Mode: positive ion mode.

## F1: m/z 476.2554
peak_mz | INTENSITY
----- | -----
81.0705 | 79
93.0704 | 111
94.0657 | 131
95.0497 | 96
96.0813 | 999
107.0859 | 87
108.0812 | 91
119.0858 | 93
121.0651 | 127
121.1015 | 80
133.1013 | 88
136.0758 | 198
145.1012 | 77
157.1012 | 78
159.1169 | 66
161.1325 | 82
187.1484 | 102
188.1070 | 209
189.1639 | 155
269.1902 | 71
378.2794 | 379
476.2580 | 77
Candidate ion formulas, none certain: C26H39NO5P+ (100% of fragment height). Mass differences fit H3PO4 to 378.2794. By mass alone: 161.1325 C12H17+, 159.1169 C12H15+, 157.1012 C12H13+, 145.1012 C11H13+, 133.1013 C10H13+, 121.1015 C9H13+, 121.0651 C8H9O+, 119.0858 C9H11+, 108.0812 C7H10N+, 107.0859 C8H11+, 96.0813 C6H10N+, 95.0497 C6H7O+, 94.0657 C6H8N+, 93.0704 C7H9+, 81.0705 C6H9+. Elutes at 570 s.

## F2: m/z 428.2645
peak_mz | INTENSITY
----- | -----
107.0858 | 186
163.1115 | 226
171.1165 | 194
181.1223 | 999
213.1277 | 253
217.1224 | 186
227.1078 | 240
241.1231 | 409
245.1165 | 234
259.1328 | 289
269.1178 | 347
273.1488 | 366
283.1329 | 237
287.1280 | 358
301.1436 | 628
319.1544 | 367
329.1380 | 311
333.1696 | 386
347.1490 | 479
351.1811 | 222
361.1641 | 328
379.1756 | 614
Ion C22H38NO7+, likely [M+NH4]+ of C22H34O7; structure open. Some main peaks are unassigned, so the spectrum may be mixed. Elutes at 557 s.

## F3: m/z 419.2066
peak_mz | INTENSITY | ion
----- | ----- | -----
93.0705 | 198 | C7H9+
95.0496 | 191 | C6H7O+
105.0703 | 194 | C8H9+
107.0861 | 190 | C8H11+
111.0443 | 310 | C6H7O2+
119.0858 | 195 | C9H11+
121.1012 | 208 | C9H13+
129.0551 | 169 | C6H9O3+
135.0805 | 224 | C9H11O+
201.1126 | 349 | C10H17O4+
202.1154 | 322 | 
211.1120 | 174 | C15H15O+
225.1286 | 191 | C16H17O+ loss of C7H14O6
267.1382 | 191 | C18H19O2+ loss of C5H12O5
281.1541 | 190 | C19H21O2+ loss of C4H10O5
299.1650 | 177 | C19H23O3+ loss of C4H8O4
309.1487 | 224 | C20H21O3+ loss of C3H10O4
327.1598 | 201 | C20H23O4+ loss of C3H8O3
341.1743 | 189 | C21H25O4+ loss of C2H6O3
387.1790 | 250 | 
402.2209 | 999 | 
419.2073 | 473 | C23H31O7+ (precursor)
Composition C23H31O7+; not identified further. Estimated probability 0.91. Elutes at 584 s.

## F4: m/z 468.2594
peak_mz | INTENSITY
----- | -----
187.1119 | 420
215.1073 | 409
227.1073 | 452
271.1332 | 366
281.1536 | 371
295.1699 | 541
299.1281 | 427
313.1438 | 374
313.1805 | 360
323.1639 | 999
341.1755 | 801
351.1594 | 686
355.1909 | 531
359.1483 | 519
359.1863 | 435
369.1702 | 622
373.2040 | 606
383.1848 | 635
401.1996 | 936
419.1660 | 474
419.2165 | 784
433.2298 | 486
Composition C24H38NO8+; not identified further. Elutes at 556 s.

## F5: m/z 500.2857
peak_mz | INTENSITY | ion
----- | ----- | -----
187.1120 | 229 | C13H15O+
199.1117 | 329 | C14H15O+
215.1068 | 303 | C14H15O2+
227.1069 | 553 | C15H15O2+
229.1227 | 250 | C15H17O2+
255.1018 | 412 | C16H15O3+
259.1320 | 277 | 
287.1269 | 351 | 
295.1694 | 330 | 
305.1555 | 331 | 
323.1641 | 671 | 
341.1749 | 498 | 
351.1589 | 521 | 
355.1908 | 412 | C22H27O4+ loss of C3H15NO5
359.1859 | 270 | 
369.1698 | 395 | C22H25O5+ loss of C3H17NO4
373.2022 | 505 | C22H29O5+ loss of C3H13NO4
383.1856 | 425 | C23H27O5+ loss of C2H15NO4
401.1971 | 888 | C23H29O6+ loss of C2H13NO3
419.2136 | 327 | 
433.2239 | 999 | C24H33O7+ loss of CH9NO2
451.2382 | 772 | 
Tentative composition C25H42NO9+. Estimated probability 0.56. Elutes at 571 s.

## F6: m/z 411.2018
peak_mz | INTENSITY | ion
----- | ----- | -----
157.1008 | 348 | C12H13+
185.0965 | 409 | C13H13O+
199.1120 | 312 | C14H15O+
213.0917 | 376 | C14H13O2+ loss of C7H18O6
213.1274 | 534 | C15H17O+ loss of C6H14O7
227.1066 | 295 | 
231.1013 | 366 | C14H15O3+ loss of C7H16O5
241.1225 | 999 | 
245.1168 | 541 | C15H17O3+ loss of C6H14O5
259.1331 | 460 | C16H19O3+ loss of C5H12O5
269.1174 | 920 | 
273.1124 | 397 | 
273.1484 | 645 | C17H21O3+ loss of C4H10O5
286.2462 | 354 | 
287.1280 | 581 | 
297.1127 | 327 | C18H17O4+ loss of C3H14O4
301.1436 | 670 | C18H21O4+ loss of C3H10O4
305.1387 | 386 | C17H21O5+ loss of C4H10O3
319.1546 | 676 | C18H23O5+ loss of C3H8O3
329.1379 | 486 | C19H21O5+ loss of C2H10O3
347.1484 | 318 | C19H23O6+ loss of C2H8O2
361.1642 | 340 | C20H25O6+ loss of CH6O2
Ion C21H31O8+, likely [M+H]+ of C21H30O8; structure open. Estimated probability 0.88. Elutes at 569 s.

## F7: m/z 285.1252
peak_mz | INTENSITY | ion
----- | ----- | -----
105.0705 | 56 | C8H9+ loss of C7H13ClO3
117.0703 | 55 | C9H9+ loss of C6H13ClO3
119.0858 | 60 | C9H11+ loss of C6H11ClO3
129.0700 | 69 | C10H9+ loss of C5H13ClO3
131.0857 | 69 | C10H11+ loss of C5H11ClO3
133.1013 | 54 | C10H13+ loss of C5H9ClO3
143.0856 | 83 | C11H11+ loss of C4H11ClO3
147.0806 | 53 | C10H11O+ loss of C5H11ClO2
147.1170 | 73 | C11H15+ loss of C4H7ClO3
157.1013 | 58 | C12H13+ loss of C3H9ClO3
161.0961 | 47 | C11H13O+ loss of C4H9ClO2
171.1168 | 306 | C13H15+ loss of C2H7ClO3
175.0757 | 57 | 
175.1118 | 95 | C12H15O+ loss of C3H7ClO2
189.1275 | 157 | C13H17O+ loss of C2H5ClO2
199.1120 | 68 | C14H15O+ loss of CH7ClO2
207.0940 | 50 | C13H16Cl+ loss of C2H6O3
211.1119 | 45 | 
217.1224 | 256 | C14H17O2+ loss of CH5ClO
225.1053 | 395 | C13H18ClO+ loss of C2H4O2
225.1274 | 73 | 
253.0992 | 999 | C14H18ClO2+ loss of CH4O
Tentative composition C15H22ClO3+. Estimated probability 0.64. Elutes at 577 s.

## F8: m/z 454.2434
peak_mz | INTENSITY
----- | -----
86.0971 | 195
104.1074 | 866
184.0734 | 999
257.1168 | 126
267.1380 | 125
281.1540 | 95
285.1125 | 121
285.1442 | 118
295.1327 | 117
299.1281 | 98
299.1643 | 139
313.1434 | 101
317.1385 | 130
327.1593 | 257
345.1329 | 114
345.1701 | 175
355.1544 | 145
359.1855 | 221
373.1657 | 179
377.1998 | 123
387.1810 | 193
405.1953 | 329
By mass alone: 104.1074 C5H14NO+, 86.0971 C5H12N+. Elutes at 561 s.

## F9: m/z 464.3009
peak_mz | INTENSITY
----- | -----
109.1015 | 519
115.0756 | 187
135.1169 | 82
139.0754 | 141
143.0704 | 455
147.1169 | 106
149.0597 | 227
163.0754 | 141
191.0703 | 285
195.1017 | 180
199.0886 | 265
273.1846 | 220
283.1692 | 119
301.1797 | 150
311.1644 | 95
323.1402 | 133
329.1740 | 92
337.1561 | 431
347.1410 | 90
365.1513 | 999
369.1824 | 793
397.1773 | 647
Composition C26H42NO6+; not identified further. A better scan would help confirm this. Some main peaks are unassigned, so the spectrum may be mixed. Elutes at 572 s.

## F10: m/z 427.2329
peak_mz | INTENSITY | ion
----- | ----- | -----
183.1167 | 144 | C14H15+
187.1118 | 135 | C13H15O+
211.1124 | 146 | C15H15O+
215.1070 | 144 | C14H15O2+
229.1224 | 299 | C15H17O2+ loss of C7H18O6
239.1431 | 322 | 
243.1380 | 313 | 
257.1178 | 266 | 
257.1538 | 618 | 
261.1478 | 119 | 
267.1382 | 354 | 
271.1334 | 161 | 
285.1485 | 999 | 
289.1441 | 166 | 
289.1801 | 190 | C18H25O3+ loss of C4H10O5
303.1583 | 195 | 
313.1437 | 597 | C19H21O4+ loss of C3H14O4
317.1744 | 469 | C19H25O4+ loss of C3H10O4
331.1542 | 146 | C19H23O5+ loss of C3H12O3
345.1699 | 588 | C20H25O5+ loss of C2H10O3
363.1805 | 188 | C20H27O6+ loss of C2H8O2
377.1973 | 208 | C21H29O6+ loss of CH6O2
Tentative composition C22H35O8+. Estimated probability 0.75. Elutes at 582 s.

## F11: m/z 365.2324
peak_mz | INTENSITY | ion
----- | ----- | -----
81.0706 | 660 | C6H9+
95.0860 | 802 | C7H11+
107.0859 | 494 | C8H11+
109.1015 | 572 | C8H13+
119.0859 | 493 | C9H11+
121.1013 | 501 | C9H13+
133.1011 | 476 | C10H13+
157.1013 | 611 | C12H13+
159.1170 | 793 | C12H15+
171.1167 | 650 | C13H15+ loss of C8H18O5
185.1324 | 754 | C14H17+ loss of C7H16O5
213.1273 | 662 | 
227.1430 | 712 | 
231.1381 | 572 | C15H19O2+ loss of C6H14O3
245.1540 | 598 | C16H21O2+ loss of C5H12O3
255.1376 | 790 | 
273.1486 | 798 | 
287.1647 | 719 | C18H23O3+ loss of C3H10O2
287.2011 | 720 | C19H27O2+ loss of C2H6O3
301.1437 | 549 | 
315.1961 | 819 | C20H27O3+ loss of CH6O2
333.1696 | 999 | 
Ion C21H33O5+, likely [M+H]+ of C21H32O5; structure open. Estimated probability 0.81. Elutes at 585 s.

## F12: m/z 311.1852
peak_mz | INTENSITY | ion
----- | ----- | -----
83.0496 | 10 | 
111.0444 | 47 | C6H7O2+
125.0598 | 15 | 
153.0546 | 94 | C8H9O3+ loss of C9H18O2
163.1115 | 13 | 
181.0495 | 45 | C9H9O4+ loss of C8H18O
181.1222 | 33 | 
191.1066 | 51 | C12H15O2+ loss of C5H12O3
209.1171 | 999 | C12H17O3+ loss of C5H10O2
219.1013 | 17 | 
237.1120 | 753 | C13H17O4+ loss of C4H10O
255.1225 | 131 | C13H19O5+ loss of C4H8
293.1747 | 57 | C17H25O4+ loss of H2O
311.1863 | 41 | C17H27O5+ (precursor)
Ion C17H27O5+, likely [M+H]+ of C17H26O5; structure open. Estimated probability 0.83. Elutes at 553 s.

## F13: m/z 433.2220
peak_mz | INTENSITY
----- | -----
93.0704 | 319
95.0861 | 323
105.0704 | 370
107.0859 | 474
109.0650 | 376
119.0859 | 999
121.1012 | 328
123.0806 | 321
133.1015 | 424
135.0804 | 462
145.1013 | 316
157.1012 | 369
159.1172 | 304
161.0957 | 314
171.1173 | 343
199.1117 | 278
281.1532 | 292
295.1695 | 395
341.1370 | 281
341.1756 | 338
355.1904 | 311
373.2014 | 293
Candidate ion formulas, none certain: C24H33O7+ (95% of fragment height). The first would be C24H32O7 as [M+H]+. If C24H33O7+: assigned ions: 373.2014 C22H29O5+, 355.1904 C22H27O4+, 341.1756 C21H25O4+, 295.1695 C20H23O2+, 281.1532 C19H21O2+, 199.1117 C14H15O+, 171.1173 C13H15+, 161.0957 C11H13O+, 159.1172 C12H15+, 157.1012 C12H13+, 145.1013 C11H13+, 135.0804 C9H11O+, 133.1015 C10H13+, 123.0806 C8H11O+, 121.1012 C9H13+, 119.0859 C9H11+, 109.0650 C7H9O+, 107.0859 C8H11+, 105.0704 C8H9+, 95.0861 C7H11+, 93.0704 C7H9+. Mass differences fit C2H4O2 to 373.2014. Elutes at 579 s.

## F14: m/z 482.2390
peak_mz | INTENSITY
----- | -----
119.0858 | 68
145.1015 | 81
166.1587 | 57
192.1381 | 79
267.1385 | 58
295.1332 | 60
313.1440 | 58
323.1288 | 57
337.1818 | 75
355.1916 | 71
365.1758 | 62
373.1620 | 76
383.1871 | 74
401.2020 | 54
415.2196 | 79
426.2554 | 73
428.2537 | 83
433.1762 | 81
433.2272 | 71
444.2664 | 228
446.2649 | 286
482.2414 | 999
Composition C24H36NO9+; not identified further. A better scan would help confirm this. Elutes at 575 s.

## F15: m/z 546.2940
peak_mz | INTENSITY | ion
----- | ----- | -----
81.0706 | 95 | C6H9+
83.0862 | 37 | 
85.1018 | 76 | C6H13+
93.0703 | 15 | 
95.0495 | 19 | 
95.0860 | 158 | C7H11+
97.1017 | 54 | C7H13+
99.0443 | 19 | 
107.0858 | 20 | 
109.1016 | 99 | C8H13+
111.1172 | 44 | C8H15+
123.1171 | 63 | C9H15+
127.0394 | 22 | 
137.1325 | 36 | 
145.1012 | 16 | 
191.0008 | 16 | 
193.1951 | 17 | 
211.2057 | 234 | C14H27O+
229.2163 | 63 | C14H29O2+
285.2425 | 999 | C17H33O3+
303.2528 | 124 | C17H35O4+
511.2579 | 24 | 
A weak lead: SQMG 14:0, C23H44O11S, [M+NH4]+. Estimated probability 0.66. Elutes at 583 s.

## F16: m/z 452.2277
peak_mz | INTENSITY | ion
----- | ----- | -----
229.1223 | 299 | C15H17O2+
237.1291 | 278 | C17H17O+
241.1235 | 270 | C16H17O2+
257.1163 | 328 | 
265.1220 | 367 | 
283.1331 | 307 | 
285.1120 | 276 | 
297.1488 | 488 | 
311.1275 | 300 | 
315.1589 | 341 | C19H23O4+ loss of C4H11NO4
325.1434 | 421 | C20H21O4+ loss of C3H13NO4
329.1746 | 293 | C20H25O4+ loss of C3H9NO4
343.1540 | 429 | C20H23O5+ loss of C3H11NO3
349.1649 | 272 | C19H25O6+ loss of C4H9NO2
357.1691 | 572 | C21H25O5+ loss of C2H9NO3
371.1463 | 294 | 
375.1796 | 567 | C21H27O6+ loss of C2H7NO2
385.1612 | 416 | 
385.2070 | 344 | 
403.1736 | 999 | 
417.1853 | 276 | 
435.1983 | 359 | 
Ion C23H34NO8+, likely [M+NH4]+ of C23H30O8; structure open. Likely class: Prenol lipids. Estimated probability 0.96. Elutes at 561 s.

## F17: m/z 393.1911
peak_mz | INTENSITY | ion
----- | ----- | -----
119.0854 | 385 | C9H11+
157.1012 | 382 | C12H13+
171.1171 | 519 | C13H15+
195.1174 | 384 | C15H15+ loss of C6H14O7
199.1120 | 459 | C14H15O+ loss of C7H14O6
213.1275 | 545 | C15H17O+ loss of C6H12O6
227.1073 | 559 | C15H15O2+ loss of C6H14O5
237.1284 | 370 | 
241.1228 | 742 | C16H17O2+ loss of C5H12O5
245.1171 | 445 | C15H17O3+ loss of C6H12O4
255.1378 | 741 | C17H19O2+ loss of C4H10O5
259.1331 | 499 | C16H19O3+ loss of C5H10O4
269.1183 | 435 | 
273.1489 | 574 | C17H21O3+ loss of C4H8O4
283.1332 | 702 | C18H19O3+ loss of C3H10O4
297.1488 | 387 | C19H21O3+ loss of C2H8O4
301.1436 | 999 | C18H21O4+ loss of C3H8O3
315.1593 | 751 | C19H23O4+ loss of C2H6O3
329.1385 | 480 | C19H21O5+ loss of C2H8O2
333.1701 | 567 | C19H25O5+ loss of C2H4O2
361.1645 | 693 | C20H25O6+ loss of CH4O
393.1924 | 782 | C21H29O7+ (precursor)
Ion C21H29O7+, likely [M+H]+ of C21H28O7; structure open. Estimated probability 0.85. Elutes at 563 s.

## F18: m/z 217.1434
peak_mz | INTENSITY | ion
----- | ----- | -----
79.0550 | 88 | C6H7+ loss of C5H14O4
81.0705 | 62 | C6H9+ loss of C5H12O4
83.0861 | 187 | C6H11+ loss of C5H10O4
91.0548 | 40 | C7H7+ loss of C4H14O4
93.0705 | 115 | C7H9+ loss of C4H12O4
97.1017 | 769 | C7H13+ loss of C4H8O4
105.0703 | 44 | C8H9+ loss of C3H12O4
107.0859 | 350 | C8H11+ loss of C3H10O4
125.0963 | 999 | C8H13O+ loss of C3H8O3
135.0806 | 240 | C9H11O+ loss of C2H10O3
143.0857 | 53 | 
153.0911 | 185 | C9H13O2+ loss of C2H8O2
157.1014 | 171 | 
157.1222 | 81 | C9H17O2+ loss of C2H4O2
171.1019 | 43 | C9H15O3+ loss of C2H6O
171.1171 | 114 | 
175.1116 | 63 | 
185.0964 | 135 | 
185.1173 | 46 | C10H17O3+ loss of CH4O
189.1277 | 54 | 
199.1118 | 83 | 
203.1278 | 490 | C10H19O4+ loss of CH2
Tentatively Dimethyl azelate, COC(=O)CCCCCCCC(=O)OC (C11H20O4, [M+H]+). Likely class: Fatty Acyls. Estimated probability 0.70. Elutes at 555 s.
Chance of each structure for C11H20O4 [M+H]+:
Dimethyl azelate, COC(=O)CCCCCCCC(=O)OC (70%)
10-Methoxy-10-oxodecanoic acid, COC(=O)CCCCCCCCC(=O)O (4%)
not listed (26%)

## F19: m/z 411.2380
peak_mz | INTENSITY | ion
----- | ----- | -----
95.0497 | 43 | C6H7O+
121.1014 | 56 | C9H13+
123.0808 | 50 | C8H11O+
125.0599 | 196 | C7H9O2+
143.0703 | 63 | C7H11O3+
145.1013 | 42 | C11H13+
149.0599 | 61 | C9H9O2+
157.1012 | 55 | C12H13+
163.1118 | 274 | C11H15O+
181.1224 | 999 | C11H17O2+
241.1228 | 42 | 
245.1174 | 52 | 
259.1326 | 44 | 
269.1534 | 42 | 
273.1121 | 78 | 
287.1642 | 47 | 
301.1432 | 52 | 
301.1799 | 40 | C19H25O3+ loss of C3H10O4
311.1628 | 46 | 
329.1740 | 108 | 
347.1856 | 71 | C20H27O5+ loss of C2H8O2
361.2011 | 109 | C21H29O5+ loss of CH6O2
Ion C22H35O7+, likely [M+H]+ of C22H34O7; structure open. Estimated probability 0.90. Elutes at 555 s.

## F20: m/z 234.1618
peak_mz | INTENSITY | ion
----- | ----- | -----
81.0706 | 126 | C6H9+ loss of C6H16ClNO
83.0861 | 316 | C6H11+ loss of C6H14ClNO
93.0705 | 57 | C7H9+ loss of C5H16ClNO
95.0859 | 141 | C7H11+ loss of C5H14ClNO
97.0656 | 102 | C6H9O+ loss of C6H16ClN
97.1017 | 207 | C7H13+ loss of C5H12ClNO
100.0761 | 127 | C5H10NO+ loss of C7H15Cl
107.0863 | 102 | C8H11+ loss of C4H14ClNO
109.1018 | 43 | C8H13+ loss of C4H12ClNO
111.0811 | 66 | C7H11O+ loss of C5H14ClN
114.0921 | 103 | C6H12NO+ loss of C6H13Cl
121.1019 | 81 | C9H13+ loss of C3H12ClNO
123.1171 | 53 | C9H15+ loss of C3H10ClNO
125.0968 | 74 | C8H13O+ loss of C4H12ClN
128.1075 | 58 | C7H14NO+ loss of C5H11Cl
135.1174 | 53 | 
163.1480 | 352 | 
174.1005 | 70 | 
174.1370 | 80 | 
181.1586 | 158 | 
198.1855 | 189 | C12H24NO+ loss of HCl
234.1627 | 999 | C12H25ClNO+ (precursor)
Tentative composition C12H25ClNO+. Estimated probability 0.79. Elutes at 588 s.

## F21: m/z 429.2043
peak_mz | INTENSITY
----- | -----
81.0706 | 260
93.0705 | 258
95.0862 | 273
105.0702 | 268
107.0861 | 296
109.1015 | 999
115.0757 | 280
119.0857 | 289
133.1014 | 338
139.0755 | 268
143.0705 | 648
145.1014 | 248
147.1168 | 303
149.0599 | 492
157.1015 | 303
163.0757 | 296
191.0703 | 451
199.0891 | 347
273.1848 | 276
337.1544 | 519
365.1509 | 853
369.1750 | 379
Candidate ion formulas, none certain: C21H34O7P+ (89% of fragment height). The first would be C21H33O7P as [M+H]+. If C21H34O7P+: fragment formulas: 365.1509 C19H26O5P+, 273.1848 C18H25O2+, 191.0703 C11H11O3+, 163.0757 C10H11O2+, 157.1015 C12H13+, 149.0599 C9H9O2+, 147.1168 C11H15+, 145.1014 C11H13+, 143.0705 C7H11O3+, 139.0755 C8H11O2+, 133.1014 C10H13+, 119.0857 C9H11+, 115.0757 C6H11O2+, 109.1015 C8H13+, 107.0861 C8H11+, 105.0702 C8H9+, 95.0862 C7H11+, 93.0705 C7H9+, 81.0706 C6H9+. Elutes at 573 s.

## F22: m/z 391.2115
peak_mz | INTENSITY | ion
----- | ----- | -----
93.0704 | 116 | C7H9+
107.0860 | 99 | C8H11+
119.0861 | 94 | C9H11+
133.1012 | 85 | C10H13+
145.1008 | 88 | C11H13+
149.0234 | 999 | C8H5O3+
157.1009 | 97 | C12H13+
211.1122 | 89 | C15H15O+ loss of C7H16O5
239.1077 | 106 | 
253.1218 | 105 | 
253.1588 | 92 | C18H21O+ loss of C4H10O5
271.1333 | 94 | C17H19O3+ loss of C5H12O3
281.1521 | 100 | 
285.1486 | 86 | C18H21O3+ loss of C4H10O3
299.1284 | 115 | 
299.1645 | 136 | C19H23O3+ loss of C3H8O3
313.1803 | 128 | C20H25O3+ loss of C2H6O3
331.1573 | 92 | 
331.1875 | 88 | 
341.1750 | 112 | C21H25O4+ loss of CH6O2
359.1866 | 146 | C21H27O5+ loss of CH4O
391.2125 | 143 | C22H31O6+ (precursor)
Ion C22H31O6+, likely [M+H]+ of C22H30O6; structure open. Estimated probability 0.84. Elutes at 574 s.

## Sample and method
Source given for the study: environmental samples
MS platform: Q Exactive
Preparation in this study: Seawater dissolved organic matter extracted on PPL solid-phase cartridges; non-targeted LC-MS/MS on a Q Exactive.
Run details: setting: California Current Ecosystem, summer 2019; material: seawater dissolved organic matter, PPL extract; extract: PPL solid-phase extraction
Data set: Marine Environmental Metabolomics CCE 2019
